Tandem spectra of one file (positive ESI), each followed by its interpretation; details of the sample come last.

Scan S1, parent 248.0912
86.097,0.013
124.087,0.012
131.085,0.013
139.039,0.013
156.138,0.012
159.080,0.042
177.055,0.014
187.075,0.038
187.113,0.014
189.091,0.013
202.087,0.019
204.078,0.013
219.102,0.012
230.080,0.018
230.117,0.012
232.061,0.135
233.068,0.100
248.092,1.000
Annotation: Ion formula probably C13H14NO4+. Elutes at 2.1 min.
Fragment ions: 131.085: C10H11+ loss of C3H3NO4 | 139.039: C7H7O3+ loss of C6H7NO | 159.080: C11H11O+ loss of C2H3NO3 | 177.055: C10H9O3+ loss of C3H5NO | 187.075: C12H11O2+ loss of CH3NO2 | 189.091: C12H13O2+ loss of CHNO2 | 202.087: C12H12NO2+ loss of CH2O2 | 232.061: C12H10NO4+ loss of CH4 | 233.068: C12H11NO4+• | 248.092: precursor

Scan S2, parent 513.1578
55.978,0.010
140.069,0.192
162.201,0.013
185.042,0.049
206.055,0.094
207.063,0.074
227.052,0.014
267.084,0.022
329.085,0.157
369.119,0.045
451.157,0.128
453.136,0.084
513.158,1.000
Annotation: C21H30NaO13+; most likely C21H30O13 as [M+Na]+. No structure assigned. Elutes at 2.1 min.
Possible structures for C21H30O13 [M+Na]+ (probability): COc1cc(CO)cc(OC)c1OC1OC(COC(=O)CC(C)(O)CC(=O)O)C(O)C(O)C1O (in silico): 15% | COc1cc(OC2OC(COC(=O)CC(C)(O)CC(=O)O)C(O)C(O)C2O)cc(OC)c1OC (in silico): 6% | something else: 79%
Fragment ions: 185.042: C6H10NaO5+ | 206.055: C9H11NaO4+• | 207.063: C9H12NaO4+ | 227.052: C8H12NaO6+ | 267.084: C11H16NaO6+ | 329.085: C12H18NaO9+ loss of C9H12O4 | 369.119: C17H21O9+ loss of C4H9NaO4 | 451.157: C20H28NaO10+ loss of CH2O3 | 453.136: C19H26NaO11+ loss of C2H4O2 | 513.158: precursor

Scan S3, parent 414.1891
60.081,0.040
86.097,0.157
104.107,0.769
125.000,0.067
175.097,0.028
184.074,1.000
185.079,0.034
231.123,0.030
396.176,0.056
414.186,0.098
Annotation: Tentatively the lipid LPC 8:1;O2 (C16H32NO9P, [M+H]+). Elutes at 2.2 min.
Fragment ions: 86.097: C5H12N+ | 104.107: C5H14NO+ | 125.000: C2H6O4P+ | 184.074: C5H15NO4P+ | 414.186: precursor

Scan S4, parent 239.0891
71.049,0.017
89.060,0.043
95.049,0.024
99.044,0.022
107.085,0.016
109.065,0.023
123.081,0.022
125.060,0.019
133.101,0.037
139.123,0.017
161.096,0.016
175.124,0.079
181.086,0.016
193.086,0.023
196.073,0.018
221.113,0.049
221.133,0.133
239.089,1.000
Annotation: Ion formula probably C10H16NaO5+. This ion alone may not settle the call. Elutes at 2.2 min.

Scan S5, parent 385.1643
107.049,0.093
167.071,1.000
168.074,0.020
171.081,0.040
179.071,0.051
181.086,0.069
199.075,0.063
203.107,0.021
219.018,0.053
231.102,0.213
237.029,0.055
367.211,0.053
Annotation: C22H25O6+; most likely C22H24O6 as [M+H]+. No structure assigned. Elutes at 2.2 min.
Fragment ions: 107.049: C7H7O+ | 167.071: C9H11O3+ | 171.081: C12H11O+ | 179.071: C10H11O3+ | 181.086: C10H13O3+ | 199.075: C13H11O2+ loss of C9H14O4 | 231.102: C14H15O3+ loss of C8H10O3

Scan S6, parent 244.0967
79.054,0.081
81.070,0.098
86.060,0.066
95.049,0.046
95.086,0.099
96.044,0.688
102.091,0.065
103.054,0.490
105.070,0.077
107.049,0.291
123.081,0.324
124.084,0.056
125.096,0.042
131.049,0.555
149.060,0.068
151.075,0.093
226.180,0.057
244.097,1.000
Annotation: [M]+ of C14H14NO3; best candidate, uncertain: 2-(3-hydroxypyridin-1-ium-1-yl)-3-phenylpropanoate, O=C(O)C(Cc1ccccc1)[n+]1cccc(O)c1. Elutes at 2.2 min.
Possible structures for C14H14NO3 [M]+ (probability): 2-(3-hydroxypyridin-1-ium-1-yl)-3-phenylpropanoate, O=C(O)C(Cc1ccccc1)[n+]1cccc(O)c1: 64% | something else: 36%
Fragment ions: 79.054: C6H7+ loss of C8H7NO3 | 81.070: C6H9+ loss of C8H5NO3 | 86.060: C4H8NO+ loss of C10H6O2 | 95.049: C6H7O+ loss of C8H7NO2 | 96.044: C5H6NO+ loss of C9H8O2 | 103.054: C8H7+ loss of C6H7NO3 | 105.070: C8H9+ loss of C6H5NO3 | 107.049: C7H7O+ loss of C7H7NO2 | 123.081: C8H11O+ loss of C6H3NO2 | 131.049: C9H7O+ loss of C5H7NO2 | 149.060: C9H9O2+ loss of C5H5NO | 151.075: C9H11O2+ loss of C5H3NO | 244.097: precursor

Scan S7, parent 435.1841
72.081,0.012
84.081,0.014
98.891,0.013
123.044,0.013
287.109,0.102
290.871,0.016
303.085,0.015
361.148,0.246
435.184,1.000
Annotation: Fragments with one fitting formula: 84.081 C5H10N+. Tentative formulas, best first: C24H27N4O2S+, score 0.35. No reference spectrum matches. Elutes at 2.2 min.

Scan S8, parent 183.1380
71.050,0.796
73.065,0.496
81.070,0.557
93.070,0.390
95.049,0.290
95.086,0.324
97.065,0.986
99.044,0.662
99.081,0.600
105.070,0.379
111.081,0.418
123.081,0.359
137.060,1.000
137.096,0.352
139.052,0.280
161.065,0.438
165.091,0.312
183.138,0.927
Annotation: C11H19O2+; most likely C11H18O2 as [M+H]+. No structure assigned. Elutes at 2.3 min.
Fragment ions: 71.050: C4H7O+ loss of C7H12O | 73.065: C4H9O+ loss of C7H10O | 81.070: C6H9+ loss of C5H10O2 | 93.070: C7H9+ loss of C4H10O2 | 95.049: C6H7O+ loss of C5H12O | 95.086: C7H11+ loss of C4H8O2 | 97.065: C6H9O+ loss of C5H10O | 99.044: C5H7O2+ loss of C6H12 | 99.081: C6H11O+ loss of C5H8O | 105.070: C8H9+ loss of C3H10O2 | 111.081: C7H11O+ loss of C4H8O | 123.081: C8H11O+ loss of C3H8O | 137.096: C9H13O+ loss of C2H6O | 183.138: precursor

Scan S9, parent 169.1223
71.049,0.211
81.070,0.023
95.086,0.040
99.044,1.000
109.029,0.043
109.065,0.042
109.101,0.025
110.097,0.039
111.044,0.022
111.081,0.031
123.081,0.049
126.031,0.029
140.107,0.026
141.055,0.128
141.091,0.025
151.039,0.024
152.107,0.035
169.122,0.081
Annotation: C10H17O2+; most likely C10H16O2 as [M+H]+. No structure assigned. Elutes at 2.3 min.
Fragment ions: 71.049: C4H7O+ loss of C6H10O | 95.086: C7H11+ loss of C3H6O2 | 99.044: C5H7O2+ loss of C5H10 | 109.065: C7H9O+ loss of C3H8O | 123.081: C8H11O+ loss of C2H6O | 169.122: precursor

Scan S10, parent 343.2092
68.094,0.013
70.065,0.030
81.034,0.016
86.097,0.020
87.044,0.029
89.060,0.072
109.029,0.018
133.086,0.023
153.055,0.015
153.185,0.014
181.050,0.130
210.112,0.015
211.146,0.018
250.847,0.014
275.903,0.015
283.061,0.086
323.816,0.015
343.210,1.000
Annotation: Fragments with one fitting formula: 133.086 C6H13O3+, 109.029 C6H5O2+, 89.060 C4H9O2+, 87.044 C4H7O2+, 86.097 C5H12N+, 81.034 C5H5O+, 70.065 C4H8N+. Often a marker: 133.086 (polyethylene glycol unit), 89.060 (polyethylene glycol unit), 86.097 (leucine or isoleucine immonium); isomers are possible. No confident formula. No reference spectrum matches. Elutes at 2.3 min.

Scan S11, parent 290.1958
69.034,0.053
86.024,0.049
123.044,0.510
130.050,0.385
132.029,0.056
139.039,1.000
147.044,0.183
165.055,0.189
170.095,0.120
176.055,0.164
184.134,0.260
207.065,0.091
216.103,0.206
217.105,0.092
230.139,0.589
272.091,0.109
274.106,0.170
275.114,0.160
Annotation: Fragments with one fitting formula: 130.050 C5H8NO3+, 69.034 C4H5O+. No confident formula. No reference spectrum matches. Elutes at 2.3 min.

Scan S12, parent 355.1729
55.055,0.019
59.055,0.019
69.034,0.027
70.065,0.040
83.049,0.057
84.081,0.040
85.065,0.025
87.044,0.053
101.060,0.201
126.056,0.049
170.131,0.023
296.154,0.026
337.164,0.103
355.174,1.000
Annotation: Mass differences fit H2O to 337.164. Fragments with one fitting formula: 101.060 C5H9O2+, 87.044 C4H7O2+, 85.065 C5H9O+, 84.081 C5H10N+, 83.049 C5H7O+, 70.065 C4H8N+, 69.034 C4H5O+. Often a marker: 84.081 (lysine or pipecolate immonium), 70.065 (proline immonium); isomers are possible. No confident formula. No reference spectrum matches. Elutes at 2.3 min.

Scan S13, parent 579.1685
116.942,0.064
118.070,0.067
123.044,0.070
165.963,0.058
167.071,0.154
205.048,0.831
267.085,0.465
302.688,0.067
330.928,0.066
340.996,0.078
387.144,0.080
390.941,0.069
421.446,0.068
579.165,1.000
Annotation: Tentative formulas, best first: C25H32NaO14+, score 0.58. The first would be C25H32O14 as [M+Na]+. Under C25H32NaO14+: assigned ions: 387.144 C21H23O7+, 340.996 C7H10NaO14+, 267.085 C11H16NaO6+, 205.048 C9H10NaO4+, 167.071 C9H11O3+, 123.044 C7H7O2+. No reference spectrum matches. Elutes at 2.4 min.

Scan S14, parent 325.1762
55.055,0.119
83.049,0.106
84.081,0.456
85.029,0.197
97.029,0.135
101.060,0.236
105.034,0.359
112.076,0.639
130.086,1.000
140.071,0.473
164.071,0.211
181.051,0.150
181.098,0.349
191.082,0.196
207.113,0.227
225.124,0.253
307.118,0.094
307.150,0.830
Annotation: Ion formula probably C16H25N2O5+. Elutes at 2.4 min.
Fragment ions: 55.055: C4H7+ | 83.049: C5H7O+ | 84.081: C5H10N+ | 85.029: C4H5O2+ | 97.029: C5H5O2+ | 101.060: C5H9O2+ | 105.034: C7H5O+ | 112.076: C6H10NO+ | 130.086: C6H12NO2+ loss of C10H13NO3 | 140.071: C7H10NO2+ loss of C9H15NO3 | 164.071: C9H10NO2+ loss of C7H15NO3 | 181.051: C9H9O4+ loss of C7H16N2O | 181.098: C9H13N2O2+ loss of C7H12O3 | 191.082: C10H11N2O2+ loss of C6H14O3 | 207.113: C11H15N2O2+ loss of C5H10O3 | 225.124: C11H17N2O3+ loss of C5H8O2

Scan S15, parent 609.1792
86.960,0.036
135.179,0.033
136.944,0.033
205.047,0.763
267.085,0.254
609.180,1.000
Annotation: Ion formula probably C26H34NaO15+. Elutes at 2.5 min.
Possible structures for C26H34O15 [M+Na]+ (probability): COc1cc(C(=O)OCC2OC(OC(CO)C(O)c3cc(OC)c(O)c(OC)c3)C(O)C(O)C2O)cc(OC)c1O: 26% | something else: 74%
Fragment ions: 205.047: C9H10NaO4+ | 267.085: C11H16NaO6+ | 609.180: precursor

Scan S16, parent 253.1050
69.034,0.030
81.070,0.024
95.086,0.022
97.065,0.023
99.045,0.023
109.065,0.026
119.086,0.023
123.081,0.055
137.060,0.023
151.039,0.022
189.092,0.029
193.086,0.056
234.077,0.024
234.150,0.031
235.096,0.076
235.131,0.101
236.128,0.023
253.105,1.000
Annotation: Mass differences fit H2O to 235.096. Fragments with one fitting formula: 123.081 C8H11O+, 109.065 C7H9O+, 99.045 C5H7O2+, 97.065 C6H9O+, 95.086 C7H11+, 81.070 C6H9+, 69.034 C4H5O+. No confident formula. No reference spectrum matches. Elutes at 2.5 min.

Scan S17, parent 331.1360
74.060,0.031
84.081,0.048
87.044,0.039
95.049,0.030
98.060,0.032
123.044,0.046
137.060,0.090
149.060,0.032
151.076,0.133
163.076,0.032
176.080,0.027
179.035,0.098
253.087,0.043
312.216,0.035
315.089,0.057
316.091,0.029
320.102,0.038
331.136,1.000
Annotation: Fragments with one fitting formula: 123.044 C7H7O2+, 98.060 C5H8NO+, 95.049 C6H7O+, 87.044 C4H7O2+, 84.081 C5H10N+, 74.060 C3H8NO+. Often a marker: 84.081 (lysine or pipecolate immonium); isomers are possible. No confident formula. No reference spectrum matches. Elutes at 2.5 min.

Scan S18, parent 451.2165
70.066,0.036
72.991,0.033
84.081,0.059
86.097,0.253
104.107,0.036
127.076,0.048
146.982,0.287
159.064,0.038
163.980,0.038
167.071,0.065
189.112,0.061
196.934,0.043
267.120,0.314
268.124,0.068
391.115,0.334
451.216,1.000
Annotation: Fragments with one fitting formula: 167.071 C9H11O3+, 127.076 C7H11O2+, 104.107 C5H14NO+, 86.097 C5H12N+, 84.081 C5H10N+, 70.066 C4H8N+. Often a marker: 86.097 (leucine or isoleucine immonium), 84.081 (lysine or pipecolate immonium); isomers are possible. No confident formula. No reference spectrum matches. Elutes at 2.6 min.

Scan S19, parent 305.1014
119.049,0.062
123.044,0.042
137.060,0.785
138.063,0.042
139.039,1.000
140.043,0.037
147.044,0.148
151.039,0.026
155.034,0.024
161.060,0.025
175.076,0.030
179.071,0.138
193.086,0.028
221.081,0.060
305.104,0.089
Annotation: [M+H]+ of C16H16O6; best candidate, uncertain: Symplocosidin, COc1cc(C2Oc3cc(O)cc(O)c3CC2O)ccc1O. Likely class: Flavonoids. Elutes at 2.6 min.
Possible structures for C16H16O6 [M+H]+ (probability): Symplocosidin, COc1cc(C2Oc3cc(O)cc(O)c3CC2O)ccc1O: 58% | 4'-O-Methylcatechin, COc1ccc(C2Oc3cc(O)cc(O)c3CC2O)cc1O: 10% | something else: 32%
Fragment ions: 119.049: C8H7O+ loss of C8H10O5 | 123.044: C7H7O2+ loss of C9H10O4 | 137.060: C8H9O2+ loss of C8H8O4 | 139.039: C7H7O3+ loss of C9H10O3 | 147.044: C9H7O2+ loss of C7H10O4 | 179.071: C10H11O3+ loss of C6H6O3 | 221.081: C12H13O4+ loss of C4H4O2 | 305.104: precursor

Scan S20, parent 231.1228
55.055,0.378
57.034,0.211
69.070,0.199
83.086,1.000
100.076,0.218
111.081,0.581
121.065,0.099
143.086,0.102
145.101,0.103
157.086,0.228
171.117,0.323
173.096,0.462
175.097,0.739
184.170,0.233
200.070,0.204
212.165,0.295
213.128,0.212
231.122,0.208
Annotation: Ion formula C11H19O5+; adduct and structure open. This scan alone may not settle the call. Elutes at 2.6 min.
Possible structures for C11H18O5 [M+H]+ (probability): 8-(oxiran-2-ylmethoxy)-8-oxooctanoic acid, O=C(O)CCCCCCC(=O)OCC1CO1: 24% | something else: 76%
Fragment ions: 55.055: C4H7+ loss of C7H12O5 | 57.034: C3H5O+ loss of C8H14O4 | 69.070: C5H9+ loss of C6H10O5 | 83.086: C6H11+ loss of C5H8O5 | 111.081: C7H11O+ loss of C4H8O4 | 121.065: C8H9O+ loss of C3H10O4 | 157.086: C8H13O3+ loss of C3H6O2 | 175.097: C8H15O4+ loss of C3H4O | 231.122: precursor

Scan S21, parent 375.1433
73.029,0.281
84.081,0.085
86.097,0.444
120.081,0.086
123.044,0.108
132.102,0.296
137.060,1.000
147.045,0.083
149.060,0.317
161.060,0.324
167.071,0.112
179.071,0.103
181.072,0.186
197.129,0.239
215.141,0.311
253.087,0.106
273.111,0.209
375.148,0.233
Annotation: Fragments with one fitting formula: 132.102 C6H14NO2+, 123.044 C7H7O2+, 120.081 C8H10N+, 86.097 C5H12N+, 84.081 C5H10N+, 73.029 C3H5O2+. Often a marker: 86.097 (leucine or isoleucine immonium); isomers are possible. No confident formula. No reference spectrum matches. Elutes at 2.6 min.

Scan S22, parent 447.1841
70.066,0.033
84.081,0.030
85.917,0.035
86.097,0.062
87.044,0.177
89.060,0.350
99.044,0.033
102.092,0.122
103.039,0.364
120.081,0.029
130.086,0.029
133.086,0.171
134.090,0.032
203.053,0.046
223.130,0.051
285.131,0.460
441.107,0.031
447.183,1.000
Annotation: Mass differences fit C6H10O5 to 285.131. Fragments with one fitting formula: 133.086 C6H13O3+, 130.086 C6H12NO2+, 120.081 C8H10N+, 103.039 C4H7O3+, 102.092 C5H12NO+, 99.044 C5H7O2+, 89.060 C4H9O2+, 87.044 C4H7O2+, 86.097 C5H12N+, 84.081 C5H10N+, 70.066 C4H8N+. Often a marker: 133.086 (polyethylene glycol unit), 89.060 (polyethylene glycol unit); isomers are possible. No confident formula. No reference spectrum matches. Elutes at 2.6 min.

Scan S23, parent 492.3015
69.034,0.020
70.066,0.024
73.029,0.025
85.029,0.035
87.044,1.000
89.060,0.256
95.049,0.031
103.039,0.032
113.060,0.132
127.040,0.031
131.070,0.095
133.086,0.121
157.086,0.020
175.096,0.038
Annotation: [M+NH4]+ of C20H42O12; a weak lead is OCCOCCOCCOCCOCCOOCCOCCOCCOCCOCCO or something close to it. Likely class: Organooxygen compounds. Elutes at 2.6 min.
Possible structures for C20H42O12 [M+NH4]+ (probability): OCCOCCOCCOCCOCCOOCCOCCOCCOCCOCCO: 20% | something else: 80%
Fragment ions: 87.044: C4H7O2+ | 89.060: C4H9O2+ | 113.060: C6H9O2+ | 131.070: C6H11O3+ | 133.086: C6H13O3+

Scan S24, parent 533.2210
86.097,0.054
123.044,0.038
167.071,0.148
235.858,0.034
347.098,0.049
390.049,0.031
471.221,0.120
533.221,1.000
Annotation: Fragments with one fitting formula: 123.044 C7H7O2+, 86.097 C5H12N+. Often a marker: 86.097 (leucine or isoleucine immonium); isomers are possible. No confident formula. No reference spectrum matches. Elutes at 2.6 min.

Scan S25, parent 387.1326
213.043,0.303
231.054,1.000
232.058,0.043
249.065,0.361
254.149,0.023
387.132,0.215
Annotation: Tentative formulas, best first: C15H23N4O6S+, score 0.27. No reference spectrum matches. Elutes at 2.7 min.

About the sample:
Sample origin: Homo sapiens
Instrument: Q Exactive
Study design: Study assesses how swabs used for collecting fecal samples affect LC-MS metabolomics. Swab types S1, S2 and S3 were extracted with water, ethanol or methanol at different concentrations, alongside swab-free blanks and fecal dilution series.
Sample: extract: 50% methanol; material: feces; method: C18 RP-UHPLC Q Exactive positive; swab type: S2
Project: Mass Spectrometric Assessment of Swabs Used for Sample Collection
